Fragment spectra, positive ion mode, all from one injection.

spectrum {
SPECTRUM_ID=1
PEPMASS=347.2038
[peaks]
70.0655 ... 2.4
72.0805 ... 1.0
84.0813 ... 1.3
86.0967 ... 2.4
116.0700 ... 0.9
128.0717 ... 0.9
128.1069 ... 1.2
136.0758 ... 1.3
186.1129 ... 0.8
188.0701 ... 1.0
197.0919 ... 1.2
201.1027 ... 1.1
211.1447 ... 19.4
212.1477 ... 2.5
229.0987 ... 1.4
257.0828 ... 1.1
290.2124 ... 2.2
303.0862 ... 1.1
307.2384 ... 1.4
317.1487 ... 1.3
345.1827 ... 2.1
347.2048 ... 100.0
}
By mass alone: 86.0967 C5H12N+, 84.0813 C5H10N+, 72.0805 C4H10N+, 70.0655 C4H8N+. No confident formula. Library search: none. Retention 8.2 min.

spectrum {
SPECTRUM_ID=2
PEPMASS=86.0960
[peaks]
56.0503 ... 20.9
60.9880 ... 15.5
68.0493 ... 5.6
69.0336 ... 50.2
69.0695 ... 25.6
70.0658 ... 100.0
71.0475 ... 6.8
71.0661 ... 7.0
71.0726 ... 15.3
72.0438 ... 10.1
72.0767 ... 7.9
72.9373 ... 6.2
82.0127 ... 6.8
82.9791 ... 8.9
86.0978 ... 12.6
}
Tentative composition C5H12N+. A better scan would help confirm this. Retention 8.4 min.
Ranked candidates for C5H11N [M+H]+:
  24% Piperidine, C1CCNCC1
  8% 1-methylpyrrolidine, CN1CCCC1
  3% Cyclopentylamine, NC1CCCC1
  65% none of these
Peak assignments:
  70.0658 = C4H8N+
  69.0695 = C5H9+
  56.0503 = C3H6N+

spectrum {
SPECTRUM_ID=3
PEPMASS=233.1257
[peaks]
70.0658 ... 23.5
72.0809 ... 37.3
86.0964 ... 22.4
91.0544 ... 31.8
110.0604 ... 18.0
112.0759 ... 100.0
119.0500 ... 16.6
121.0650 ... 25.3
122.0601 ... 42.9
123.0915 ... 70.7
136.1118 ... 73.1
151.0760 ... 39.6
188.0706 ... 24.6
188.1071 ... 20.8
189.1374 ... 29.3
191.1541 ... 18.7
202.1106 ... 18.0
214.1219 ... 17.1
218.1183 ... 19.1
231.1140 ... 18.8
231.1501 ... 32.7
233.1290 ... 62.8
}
Tentative composition C13H17N2O2+. Retention 8.4 min.
Peak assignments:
  233.1290 = C13H17N2O2+ precursor
  202.1106 = C12H14N2O+•
  188.1071 = C12H14NO+
  188.0706 = C11H10NO2+
  151.0760 = C9H11O2+
  136.1118 = C9H14N+
  123.0915 = C7H11N2+
  122.0601 = C7H8NO+
  121.0650 = C8H9O+
  119.0500 = C8H7O+
  112.0759 = C6H10NO+
  110.0604 = C6H8NO+
  91.0544 = C7H7+
  86.0964 = C5H12N+
  72.0809 = C4H10N+
  70.0658 = C4H8N+

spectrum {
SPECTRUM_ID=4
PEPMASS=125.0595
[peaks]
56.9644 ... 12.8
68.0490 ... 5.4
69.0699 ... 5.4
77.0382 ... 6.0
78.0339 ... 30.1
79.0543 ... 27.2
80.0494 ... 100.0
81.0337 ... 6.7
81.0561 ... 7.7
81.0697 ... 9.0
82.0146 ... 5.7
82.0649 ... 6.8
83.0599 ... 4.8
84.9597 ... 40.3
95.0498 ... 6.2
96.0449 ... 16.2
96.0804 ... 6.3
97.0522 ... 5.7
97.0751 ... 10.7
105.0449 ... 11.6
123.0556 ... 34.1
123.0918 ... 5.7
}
Tentative composition C7H9O2+. Some main peaks are unassigned, so the spectrum may be mixed. Retention 8.7 min.

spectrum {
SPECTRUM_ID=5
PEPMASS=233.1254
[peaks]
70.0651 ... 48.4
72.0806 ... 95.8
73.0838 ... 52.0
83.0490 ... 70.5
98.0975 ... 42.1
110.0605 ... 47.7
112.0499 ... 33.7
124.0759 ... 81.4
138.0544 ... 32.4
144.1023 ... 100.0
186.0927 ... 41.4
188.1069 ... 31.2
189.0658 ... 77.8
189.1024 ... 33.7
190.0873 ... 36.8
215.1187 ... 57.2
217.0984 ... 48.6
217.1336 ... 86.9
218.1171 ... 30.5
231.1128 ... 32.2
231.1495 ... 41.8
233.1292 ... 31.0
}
Ion formula C11H18N2NaO2+; adduct and structure open. Another ion of the same compound would help confirm this. Retention 8.9 min.

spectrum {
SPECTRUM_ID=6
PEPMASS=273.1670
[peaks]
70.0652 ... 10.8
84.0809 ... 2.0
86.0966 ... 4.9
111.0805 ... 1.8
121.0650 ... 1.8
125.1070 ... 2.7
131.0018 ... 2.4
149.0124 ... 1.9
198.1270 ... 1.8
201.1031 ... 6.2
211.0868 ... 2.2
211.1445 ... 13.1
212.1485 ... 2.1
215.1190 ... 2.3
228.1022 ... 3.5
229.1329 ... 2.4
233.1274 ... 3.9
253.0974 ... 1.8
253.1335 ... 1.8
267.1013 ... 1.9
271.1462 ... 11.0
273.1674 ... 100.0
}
By mass alone: 125.1070 C7H13N2+, 86.0966 C5H12N+, 84.0809 C5H10N+, 70.0652 C4H8N+. No confident formula. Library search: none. Retention 9.0 min.

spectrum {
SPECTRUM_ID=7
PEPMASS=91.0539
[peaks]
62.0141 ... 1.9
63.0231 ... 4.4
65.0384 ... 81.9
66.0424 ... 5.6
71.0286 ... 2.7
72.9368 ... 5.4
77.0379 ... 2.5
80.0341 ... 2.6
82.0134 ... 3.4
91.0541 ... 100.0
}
Tentative composition C7H7+. May be an in-source fragment. Retention 9.2 min.
Peak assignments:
  91.0541 = C7H7+ precursor
  65.0384 = C5H5+
  63.0231 = C5H3+

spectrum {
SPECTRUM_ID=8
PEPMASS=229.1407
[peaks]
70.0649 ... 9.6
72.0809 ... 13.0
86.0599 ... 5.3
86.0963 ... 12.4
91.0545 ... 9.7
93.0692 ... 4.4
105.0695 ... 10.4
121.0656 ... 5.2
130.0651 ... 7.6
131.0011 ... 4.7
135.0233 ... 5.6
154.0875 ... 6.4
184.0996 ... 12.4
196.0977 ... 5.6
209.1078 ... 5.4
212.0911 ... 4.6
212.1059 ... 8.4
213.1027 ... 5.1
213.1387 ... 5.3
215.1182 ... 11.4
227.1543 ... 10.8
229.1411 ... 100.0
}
By mass alone: 86.0963 C5H12N+, 72.0809 C4H10N+, 70.0649 C4H8N+. No confident formula. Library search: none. Retention 9.3 min.

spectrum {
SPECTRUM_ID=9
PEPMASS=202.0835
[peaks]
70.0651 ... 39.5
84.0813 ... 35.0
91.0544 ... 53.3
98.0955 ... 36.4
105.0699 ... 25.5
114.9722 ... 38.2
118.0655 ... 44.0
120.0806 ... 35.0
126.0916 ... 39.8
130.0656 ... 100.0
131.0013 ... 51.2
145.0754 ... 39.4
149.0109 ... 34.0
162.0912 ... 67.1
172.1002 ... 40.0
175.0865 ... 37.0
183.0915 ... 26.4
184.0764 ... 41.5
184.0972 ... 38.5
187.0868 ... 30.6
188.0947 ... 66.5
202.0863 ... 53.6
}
By mass alone: 130.0656 C9H8N+, 120.0806 C8H10N+, 118.0655 C8H8N+, 105.0699 C8H9+, 91.0544 C7H7+, 84.0813 C5H10N+, 70.0651 C4H8N+. No confident formula. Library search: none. Retention 9.4 min.

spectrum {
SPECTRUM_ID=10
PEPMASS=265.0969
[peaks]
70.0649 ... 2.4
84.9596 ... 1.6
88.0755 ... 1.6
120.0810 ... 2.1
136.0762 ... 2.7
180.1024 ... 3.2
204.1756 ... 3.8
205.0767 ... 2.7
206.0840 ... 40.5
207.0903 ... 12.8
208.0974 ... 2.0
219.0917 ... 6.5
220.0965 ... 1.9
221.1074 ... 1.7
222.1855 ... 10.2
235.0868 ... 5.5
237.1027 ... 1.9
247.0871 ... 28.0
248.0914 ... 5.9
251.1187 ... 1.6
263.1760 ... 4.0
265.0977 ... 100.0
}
Likely Perlolyrine, OCc1ccc(-c2nccc3c2[nH]c2ccccc23)o1 (C16H12N2O2, [M+H]+). Retention 9.5 min.
Ranked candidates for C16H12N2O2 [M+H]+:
  70% Perlolyrine, OCc1ccc(-c2nccc3c2[nH]c2ccccc23)o1
  30% none of these
Peak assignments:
  265.0977 = C16H13N2O2+ precursor
  247.0871 = C16H11N2O+
  237.1027 = C15H13N2O+
  235.0868 = C15H11N2O+
  221.1074 = C15H13N2+
  219.0917 = C15H11N2+
  206.0840 = C14H10N2+•
  205.0767 = C14H9N2+

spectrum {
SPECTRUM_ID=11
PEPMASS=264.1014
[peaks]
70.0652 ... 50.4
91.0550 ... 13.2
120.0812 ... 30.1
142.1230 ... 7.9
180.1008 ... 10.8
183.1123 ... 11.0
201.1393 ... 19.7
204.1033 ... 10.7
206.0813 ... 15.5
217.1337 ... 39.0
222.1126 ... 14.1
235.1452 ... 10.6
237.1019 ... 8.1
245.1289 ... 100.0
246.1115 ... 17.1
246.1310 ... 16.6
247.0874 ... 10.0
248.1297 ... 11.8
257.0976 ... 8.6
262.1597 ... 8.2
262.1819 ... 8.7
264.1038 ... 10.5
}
By mass alone: 120.0812 C8H10N+, 91.0550 C7H7+, 70.0652 C4H8N+. No confident formula. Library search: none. Retention 9.7 min.

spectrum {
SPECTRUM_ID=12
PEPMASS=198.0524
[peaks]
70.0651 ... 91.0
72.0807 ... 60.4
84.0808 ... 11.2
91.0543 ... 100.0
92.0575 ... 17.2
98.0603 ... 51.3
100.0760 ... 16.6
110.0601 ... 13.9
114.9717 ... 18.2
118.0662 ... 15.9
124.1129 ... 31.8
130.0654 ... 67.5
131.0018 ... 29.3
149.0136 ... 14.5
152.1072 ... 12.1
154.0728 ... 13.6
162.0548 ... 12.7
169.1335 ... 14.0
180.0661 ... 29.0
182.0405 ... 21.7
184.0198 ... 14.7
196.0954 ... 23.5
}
Ion formula C10H9NNaO2+; adduct and structure open. A better scan would help confirm this. Retention 9.9 min.

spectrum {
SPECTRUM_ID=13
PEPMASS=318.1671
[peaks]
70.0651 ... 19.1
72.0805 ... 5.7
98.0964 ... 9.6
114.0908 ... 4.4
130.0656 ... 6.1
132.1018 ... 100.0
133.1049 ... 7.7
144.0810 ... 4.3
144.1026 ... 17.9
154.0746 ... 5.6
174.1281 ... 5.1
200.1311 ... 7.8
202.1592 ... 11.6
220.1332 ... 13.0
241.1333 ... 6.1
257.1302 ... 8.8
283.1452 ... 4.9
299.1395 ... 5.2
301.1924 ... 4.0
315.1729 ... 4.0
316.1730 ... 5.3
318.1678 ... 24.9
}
Ion C16H25NNaO4+, likely [M+Na]+ of C16H25NO4; structure open. Class: Benzene and substituted derivatives. Another ion of the same compound would help confirm this. Retention 10.1 min.
Peak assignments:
  318.1678 = C16H25NNaO4+ precursor
  220.1332 = C13H18NO2+
  202.1592 = C14H20N+
  174.1281 = C12H16N+
  144.1026 = C7H14NO2+
  144.0810 = C10H10N+
  132.1018 = C6H14NO2+
  130.0656 = C9H8N+
  114.0908 = C6H12NO+
  98.0964 = C6H12N+
  72.0805 = C4H10N+
  70.0651 = C4H8N+

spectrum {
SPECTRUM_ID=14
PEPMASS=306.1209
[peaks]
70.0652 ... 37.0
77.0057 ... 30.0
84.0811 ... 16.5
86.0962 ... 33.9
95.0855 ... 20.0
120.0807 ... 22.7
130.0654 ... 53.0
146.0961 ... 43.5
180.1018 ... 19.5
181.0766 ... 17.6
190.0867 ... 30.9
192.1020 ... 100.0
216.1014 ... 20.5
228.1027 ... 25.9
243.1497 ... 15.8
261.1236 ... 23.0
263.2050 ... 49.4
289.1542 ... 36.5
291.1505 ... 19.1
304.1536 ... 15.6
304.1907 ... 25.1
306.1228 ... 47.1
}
Ion C16H17N3NaO2+, likely [M+Na]+ of C16H17N3O2; structure open. A better scan would help confirm this. Retention 10.2 min.
Ranked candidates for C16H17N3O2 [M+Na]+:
  15% cyclo(L-Trp-L-Pro), O=C1NC(Cc2c[nH]c3ccccc23)C(=O)N2CCCC12
  85% none of these
Peak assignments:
  306.1228 = C16H17N3NaO2+ precursor
  261.1236 = C15H16N3Na+•
  228.1027 = C14H14NO2+
  216.1014 = C13H14NO2+
  192.1020 = C11H14NO2+
  190.0867 = C11H12NO2+
  181.0766 = C12H9N2+
  180.1018 = C10H14NO2+
  146.0961 = C10H12N+
  130.0654 = C9H8N+
  120.0807 = C8H10N+
  95.0855 = C7H11+
  86.0962 = C5H12N+
  84.0811 = C5H10N+
  70.0652 = C4H8N+

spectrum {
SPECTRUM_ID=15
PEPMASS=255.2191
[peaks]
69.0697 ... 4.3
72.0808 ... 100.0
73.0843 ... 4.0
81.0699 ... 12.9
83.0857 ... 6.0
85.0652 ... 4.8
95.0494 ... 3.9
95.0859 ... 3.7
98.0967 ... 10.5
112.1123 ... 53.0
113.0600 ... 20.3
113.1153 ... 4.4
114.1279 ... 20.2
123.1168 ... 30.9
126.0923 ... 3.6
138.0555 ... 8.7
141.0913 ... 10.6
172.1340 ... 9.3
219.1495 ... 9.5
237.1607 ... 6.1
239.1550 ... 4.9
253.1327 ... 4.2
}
By mass alone: 114.1279 C7H16N+, 112.1123 C7H14N+, 98.0967 C6H12N+, 72.0808 C4H10N+. No confident formula. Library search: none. Retention 10.4 min.

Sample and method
Instrument: maXis
Preparation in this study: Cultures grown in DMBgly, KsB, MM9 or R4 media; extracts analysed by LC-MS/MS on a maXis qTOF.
Medium: R4
Run type: medium control
Study: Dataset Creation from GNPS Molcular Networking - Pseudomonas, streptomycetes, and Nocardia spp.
